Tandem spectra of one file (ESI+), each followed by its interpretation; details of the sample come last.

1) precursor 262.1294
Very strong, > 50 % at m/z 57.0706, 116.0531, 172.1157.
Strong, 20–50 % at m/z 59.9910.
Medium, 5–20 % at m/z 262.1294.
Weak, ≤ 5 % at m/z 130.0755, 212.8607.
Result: Likely formula C12H23NOS2 ([M+H]+, ion C12H24NOS2+). (p = 0.85). Observed at 343 s.
Structure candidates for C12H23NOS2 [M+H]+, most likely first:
CCCCN(CCCC)C(=S)SCC(C)=O (in silico) (15%)
CCCCN(CCCC)C(=S)SCC1CO1 (in silico) (3%)
not listed (82%)
Peaks:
m/z 262.1294 precursor
m/z 172.1157 C9H18NS+ (loss of C3H6OS)
m/z 116.0531 C5H10NS+
m/z 59.9910 CH2NS+
m/z 57.0706 C4H9+

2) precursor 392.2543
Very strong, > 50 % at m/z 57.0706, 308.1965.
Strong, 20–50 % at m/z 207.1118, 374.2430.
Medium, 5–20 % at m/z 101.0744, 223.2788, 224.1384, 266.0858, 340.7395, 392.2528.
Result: Best ion formula, uncertain: C21H34N3O4+. The call may need more than this one scan. Observed at 328 s.

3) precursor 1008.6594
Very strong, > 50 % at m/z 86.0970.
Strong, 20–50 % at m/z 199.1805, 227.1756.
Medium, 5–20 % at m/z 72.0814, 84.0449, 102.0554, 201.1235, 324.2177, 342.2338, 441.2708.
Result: Likely formula C51H89N7O13 ([M+H]+, ion C51H90N7O13+). (p = 0.99). Observed at 365 s.
Structure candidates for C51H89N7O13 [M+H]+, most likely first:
Surfactin A, CC(C)CCCCCCCC1CC(=O)NC(CCC(=O)O)C(=O)NC(CC(C)C)C(=O)NC(CC(C)C)C(=O)NC(C(C)C)C(=O)NC(CC(=O)O)C(=O)NC(CC(C)C)C(=O)NC(CC(C)C)C(=O)O1 (30%)
CCC(C)CCCCCCC1CC(=O)NC(CCC(=O)O)C(=O)NC(CC(C)C)C(=O)NC(CC(C)C)C(=O)NC(C(C)C)C(=O)NC(CC(=O)O)C(=O)NC(CC(C)C)C(=O)NC(C(C)CC)C(=O)O1 (16%)
CCC(C)CCCCCCC1CC(=O)NC(CCC(=O)O)C(=O)NC(CC(C)C)C(=O)NC(CC(C)C)C(=O)NC(C(C)C)C(=O)NC(CC(=O)O)C(=O)NC(CC(C)C)C(=O)NC(CC(C)C)C(=O)O1 (16%)
CCC(C)C1NC(=O)C(CC(C)C)NC(=O)C(CC(=O)O)NC(=O)C(C(C)C)NC(=O)C(CC(C)C)NC(=O)C(CC(C)C)NC(=O)C(CCC(=O)O)NC(=O)CC(CCCCCCCC(C)C)OC1=O (13%)
not listed (25%)
Peaks:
m/z 324.2177 C18H30NO4+
m/z 227.1756 C12H23N2O2+
m/z 201.1235 C9H17N2O3+
m/z 199.1805 C11H23N2O+
m/z 102.0554 C4H8NO2+
m/z 86.0970 C5H12N+
m/z 84.0449 C4H6NO+
m/z 72.0814 C4H10N+

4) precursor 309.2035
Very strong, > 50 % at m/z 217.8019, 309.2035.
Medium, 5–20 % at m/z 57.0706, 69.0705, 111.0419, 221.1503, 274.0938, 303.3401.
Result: Best ion formula, uncertain: C16H30NaO4+. Observed at 358 s.

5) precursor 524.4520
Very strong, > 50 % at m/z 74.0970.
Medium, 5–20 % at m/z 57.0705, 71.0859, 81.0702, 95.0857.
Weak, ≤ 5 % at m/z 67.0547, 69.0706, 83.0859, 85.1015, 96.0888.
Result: Low-mass fragments fit 95.0857 C7H11+, 81.0702 C6H9+, 74.0970 C4H12N+, 71.0859 C5H11+, 57.0705 C4H9+. Observed at 354 s.

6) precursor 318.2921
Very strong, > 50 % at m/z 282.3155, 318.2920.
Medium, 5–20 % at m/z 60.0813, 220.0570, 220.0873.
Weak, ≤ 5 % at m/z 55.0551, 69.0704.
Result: Best ion formula, uncertain: C19H41ClN+. (p = 0.53). Observed at 323 s.
Peaks:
m/z 318.2920 precursor
m/z 282.3155 C19H40N+ (loss of HCl)
m/z 69.0704 C5H9+
m/z 60.0813 C3H10N+

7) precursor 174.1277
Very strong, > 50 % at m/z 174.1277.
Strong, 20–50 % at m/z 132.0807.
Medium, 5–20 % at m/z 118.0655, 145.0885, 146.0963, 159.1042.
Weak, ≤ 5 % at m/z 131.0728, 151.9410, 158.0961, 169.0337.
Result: [M+H]+ of C12H15N; best candidate, uncertain: 2,2,4-Trimethyl-1,2-dihydroquinoline, CC1=CC(C)(C)Nc2ccccc21. (p = 0.63). Observed at 354 s.
Structure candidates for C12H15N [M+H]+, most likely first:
2,2,4-Trimethyl-1,2-dihydroquinoline, CC1=CC(C)(C)Nc2ccccc21 (63%)
not listed (37%)
Peaks:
m/z 174.1277 precursor
m/z 159.1042 C11H13N+•
m/z 158.0961 C11H12N+ (loss of CH4)
m/z 146.0963 C10H12N+ (loss of C2H4)
m/z 145.0885 C10H11N+•
m/z 132.0807 C9H10N+ (loss of C3H6)
m/z 131.0728 C9H9N+•
m/z 118.0655 C8H8N+ (loss of C4H8)

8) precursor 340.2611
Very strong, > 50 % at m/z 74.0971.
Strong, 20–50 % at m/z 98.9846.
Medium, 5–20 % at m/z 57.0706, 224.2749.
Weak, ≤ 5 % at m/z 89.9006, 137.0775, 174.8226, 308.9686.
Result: Low-mass fragments fit 74.0971 C4H12N+, 57.0706 C4H9+. Observed at 333 s.

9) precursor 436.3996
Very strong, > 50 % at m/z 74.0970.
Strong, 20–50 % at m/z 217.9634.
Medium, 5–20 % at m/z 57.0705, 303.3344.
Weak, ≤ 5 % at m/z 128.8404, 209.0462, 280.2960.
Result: Low-mass fragments fit 74.0970 C4H12N+, 57.0705 C4H9+. Observed at 353 s.

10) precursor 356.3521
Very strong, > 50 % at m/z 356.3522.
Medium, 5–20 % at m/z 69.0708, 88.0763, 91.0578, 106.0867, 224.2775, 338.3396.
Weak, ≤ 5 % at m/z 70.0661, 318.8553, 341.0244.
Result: Composition C22H46NO2+; not identified further. This scan alone may not settle the call. (p = 0.94). Observed at 312 s.
Structure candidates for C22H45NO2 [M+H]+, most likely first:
n-oleyldiethanolamine, CCCCCCCCC=CCCCCCCCCN(CCO)CCO (24%)
not listed (76%)
Peaks:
m/z 356.3522 precursor
m/z 106.0867 C4H12NO2+
m/z 88.0763 C4H10NO+
m/z 70.0661 C4H8N+
m/z 69.0708 C5H9+

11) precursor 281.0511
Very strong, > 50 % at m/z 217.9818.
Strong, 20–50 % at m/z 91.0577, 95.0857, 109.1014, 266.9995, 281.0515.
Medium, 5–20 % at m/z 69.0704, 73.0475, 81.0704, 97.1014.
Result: Reads as siloxane background ion. (p = 0.95). Observed at 360 s.

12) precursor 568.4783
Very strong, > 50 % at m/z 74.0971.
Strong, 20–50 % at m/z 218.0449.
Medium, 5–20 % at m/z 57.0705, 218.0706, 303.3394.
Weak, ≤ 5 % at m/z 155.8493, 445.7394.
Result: Low-mass fragments fit 74.0971 C4H12N+, 57.0705 C4H9+. Observed at 354 s.

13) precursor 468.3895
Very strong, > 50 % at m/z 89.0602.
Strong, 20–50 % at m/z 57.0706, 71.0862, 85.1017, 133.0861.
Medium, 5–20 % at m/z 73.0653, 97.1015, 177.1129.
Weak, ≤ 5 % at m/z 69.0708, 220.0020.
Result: [M+NH4]+ of C24H50O7; a weak lead is Hexaethylene glycol monododecyl ether, CCCCCCCCCCCCOCCOCCOCCOCCOCCOCCO or something close to it. (p = 0.55). Observed at 354 s.
Structure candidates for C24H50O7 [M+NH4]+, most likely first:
Hexaethylene glycol monododecyl ether, CCCCCCCCCCCCOCCOCCOCCOCCOCCOCCO (55%)
not listed (45%)
Peaks:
m/z 97.1015 C7H13+
m/z 85.1017 C6H13+
m/z 73.0653 C4H9O+
m/z 71.0862 C5H11+
m/z 69.0708 C5H9+
m/z 57.0706 C4H9+

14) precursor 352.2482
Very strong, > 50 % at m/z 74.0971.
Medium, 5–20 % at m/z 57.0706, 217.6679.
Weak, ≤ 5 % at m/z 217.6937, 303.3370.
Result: Composition C20H34NO4+; not identified further. (p = 0.95). Observed at 349 s.
Peaks:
m/z 74.0971 C4H12N+
m/z 57.0706 C4H9+

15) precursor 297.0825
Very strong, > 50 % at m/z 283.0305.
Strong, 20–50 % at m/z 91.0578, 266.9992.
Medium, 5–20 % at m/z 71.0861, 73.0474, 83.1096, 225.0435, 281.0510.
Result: Probably not a sample metabolite as such: iron adduct ion, FeC10H25O4S+. (p = 0.68). Observed at 349 s.

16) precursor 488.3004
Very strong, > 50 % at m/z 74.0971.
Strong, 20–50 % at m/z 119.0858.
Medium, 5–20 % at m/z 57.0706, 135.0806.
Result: Formula candidates: C28H42NO6+ (score 0.75, explains 82%). If C28H42NO6+: assigned ions: 135.0806 C9H11O+, 119.0858 C9H11+, 74.0971 C4H12N+, 57.0706 C4H9+. Observed at 308 s.

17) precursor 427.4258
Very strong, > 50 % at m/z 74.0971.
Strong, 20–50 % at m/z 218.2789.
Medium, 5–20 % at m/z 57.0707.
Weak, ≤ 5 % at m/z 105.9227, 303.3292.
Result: Low-mass fragments fit 74.0971 C4H12N+. Formula candidates: C26H55N2O2+ (score 0.26, explains 46%). Observed at 359 s.

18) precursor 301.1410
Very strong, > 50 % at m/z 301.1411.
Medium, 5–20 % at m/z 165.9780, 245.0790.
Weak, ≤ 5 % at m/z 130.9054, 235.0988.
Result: Best ion formula, uncertain: C16H22NaO4+. Observed at 349 s.

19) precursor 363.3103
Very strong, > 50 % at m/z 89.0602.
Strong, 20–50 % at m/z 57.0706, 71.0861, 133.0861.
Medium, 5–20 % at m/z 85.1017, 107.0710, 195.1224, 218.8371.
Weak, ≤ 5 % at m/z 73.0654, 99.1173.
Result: Likely 3,6,9,12-Tetraoxatetracosan-1-ol, CCCCCCCCCCCCOCCOCCOCCOCCO or a close isomer (C20H42O5, [M+H]+). (p = 0.89). Observed at 355 s.
Structure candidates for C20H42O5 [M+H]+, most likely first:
3,6,9,12-Tetraoxatetracosan-1-ol, CCCCCCCCCCCCOCCOCCOCCOCCO (89%)
not listed (11%)
Peaks:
m/z 195.1224 C8H19O5+
m/z 107.0710 C4H11O3+
m/z 85.1017 C6H13+
m/z 73.0654 C4H9O+
m/z 71.0861 C5H11+
m/z 57.0706 C4H9+

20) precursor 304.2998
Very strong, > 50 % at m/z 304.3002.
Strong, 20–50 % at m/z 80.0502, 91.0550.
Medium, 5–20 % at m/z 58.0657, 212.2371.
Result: [M]+ of C21H38N; a weak lead is Benzododecinium, CCCCCCCCCCCC[N+](C)(C)Cc1ccccc1 or something close to it. (p = 0.70). Observed at 340 s.
Structure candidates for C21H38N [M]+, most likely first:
Benzododecinium, CCCCCCCCCCCC[N+](C)(C)Cc1ccccc1 (70%)
Cetylpyridinium, CCCCCCCCCCCCCCCC[n+]1ccccc1 (6%)
not listed (24%)
Peaks:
m/z 304.3002 precursor
m/z 212.2371 C14H30N+ (loss of C7H8)
m/z 91.0550 C7H7+
m/z 80.0502 C5H6N+
m/z 58.0657 C3H8N+

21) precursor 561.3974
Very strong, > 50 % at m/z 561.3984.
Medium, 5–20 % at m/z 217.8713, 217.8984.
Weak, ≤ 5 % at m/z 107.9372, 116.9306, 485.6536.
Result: Composition C28H58NaO9+; not identified further. Another ion of the same compound would help confirm this. Observed at 350 s.

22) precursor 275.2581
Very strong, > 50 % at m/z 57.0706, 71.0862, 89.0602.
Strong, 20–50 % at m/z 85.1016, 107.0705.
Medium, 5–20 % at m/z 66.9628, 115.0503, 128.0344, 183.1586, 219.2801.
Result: Likely 2-(2-dodecoxyethoxy)ethanol, CCCCCCCCCCCCOCCOCCO or a close isomer (C16H34O3, [M+H]+). Likely class: Organooxygen compounds. (p = 0.76). Observed at 357 s.
Structure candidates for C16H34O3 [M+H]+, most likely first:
2-(2-dodecoxyethoxy)ethanol, CCCCCCCCCCCCOCCOCCO (76%)
not listed (24%)
Peaks:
m/z 107.0705 C4H11O3+
m/z 85.1016 C6H13+
m/z 71.0862 C5H11+
m/z 57.0706 C4H9+

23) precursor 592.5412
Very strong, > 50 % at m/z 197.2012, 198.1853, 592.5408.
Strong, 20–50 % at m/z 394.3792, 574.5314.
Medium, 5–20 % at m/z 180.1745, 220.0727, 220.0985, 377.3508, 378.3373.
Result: [M+H]+ of C36H69N3O3; best candidate, uncertain: 1,14,27-triazacyclononatriacontane-2,15,28-trione, O=C1CCCCCCCCCCCNC(=O)CCCCCCCCCCCNC(=O)CCCCCCCCCCCN1. (p = 0.53). Observed at 359 s.
Structure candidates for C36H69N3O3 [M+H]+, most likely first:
1,14,27-triazacyclononatriacontane-2,15,28-trione, O=C1CCCCCCCCCCCNC(=O)CCCCCCCCCCCNC(=O)CCCCCCCCCCCN1 (53%)
not listed (47%)
Peaks:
m/z 592.5408 precursor
m/z 574.5314 C36H68N3O2+ (loss of H2O)
m/z 394.3792 C24H48N3O+
m/z 378.3373 C24H44NO2+
m/z 198.1853 C12H24NO+
m/z 197.2012 C12H25N2+
m/z 180.1745 C12H22N+

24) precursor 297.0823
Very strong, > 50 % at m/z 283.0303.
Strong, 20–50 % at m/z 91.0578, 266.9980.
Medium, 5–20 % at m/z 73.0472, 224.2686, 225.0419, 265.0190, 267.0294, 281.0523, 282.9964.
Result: Probably not a sample metabolite as such: iron adduct ion, FeC10H25O4S+. (p = 0.68). Observed at 323 s.

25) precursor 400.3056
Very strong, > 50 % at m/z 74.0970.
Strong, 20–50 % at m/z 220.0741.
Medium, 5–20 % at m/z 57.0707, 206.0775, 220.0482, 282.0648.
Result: Best ion formula, uncertain: C22H42NO5+. (p = 0.50). Observed at 339 s.
Peaks:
m/z 74.0970 C4H12N+
m/z 57.0707 C4H9+

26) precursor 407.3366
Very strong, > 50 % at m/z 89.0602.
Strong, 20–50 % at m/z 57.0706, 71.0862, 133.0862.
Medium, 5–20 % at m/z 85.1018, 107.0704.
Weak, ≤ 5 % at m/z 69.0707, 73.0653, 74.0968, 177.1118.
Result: Likely Laureth-5, CCCCCCCCCCCCOCCOCCOCCOCCOCCO or a close isomer (C22H46O6, [M+H]+). (p = 0.89). Observed at 355 s.
Structure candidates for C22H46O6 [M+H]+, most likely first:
Laureth-5, CCCCCCCCCCCCOCCOCCOCCOCCOCCO (89%)
not listed (11%)
Peaks:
m/z 107.0704 C4H11O3+
m/z 85.1018 C6H13+
m/z 71.0862 C5H11+
m/z 69.0707 C5H9+
m/z 57.0706 C4H9+

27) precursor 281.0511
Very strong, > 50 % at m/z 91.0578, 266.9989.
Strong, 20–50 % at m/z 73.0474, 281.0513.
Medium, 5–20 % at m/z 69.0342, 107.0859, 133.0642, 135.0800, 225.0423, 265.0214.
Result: Reads as siloxane background ion. (p = 0.95). Observed at 318 s.

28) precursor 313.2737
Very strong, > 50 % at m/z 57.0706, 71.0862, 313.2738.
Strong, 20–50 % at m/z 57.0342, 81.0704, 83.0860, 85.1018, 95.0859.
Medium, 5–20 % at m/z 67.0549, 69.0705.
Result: Likely the lipid MG 16:0 (C19H38O4, [M+H-H2O]+). (p = 0.84). Observed at 364 s.
Peaks:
m/z 313.2738 precursor
m/z 95.0859 C7H11+
m/z 85.1018 C6H13+
m/z 83.0860 C6H11+
m/z 81.0704 C6H9+
m/z 71.0862 C5H11+
m/z 69.0705 C5H9+
m/z 67.0549 C5H7+
m/z 57.0706 C4H9+
m/z 57.0342 C3H5O+

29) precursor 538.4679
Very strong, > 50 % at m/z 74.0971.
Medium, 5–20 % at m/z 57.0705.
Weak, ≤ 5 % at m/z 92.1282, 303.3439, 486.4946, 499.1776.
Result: Low-mass fragments fit 74.0971 C4H12N+, 57.0705 C4H9+. Observed at 360 s.

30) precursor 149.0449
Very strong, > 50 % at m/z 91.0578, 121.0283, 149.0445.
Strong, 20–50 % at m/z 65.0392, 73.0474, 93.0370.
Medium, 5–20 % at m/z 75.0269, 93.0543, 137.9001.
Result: Low-mass fragments fit 93.0543 C3H9O3+. Observed at 357 s.

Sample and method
Listed for the study as a whole: Botrytis cinerea, Bacillus subtilis
MS platform: Q Exactive HF
Method: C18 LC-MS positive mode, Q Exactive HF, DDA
Study: Botrytis-Bacillus - Interaction
Accession: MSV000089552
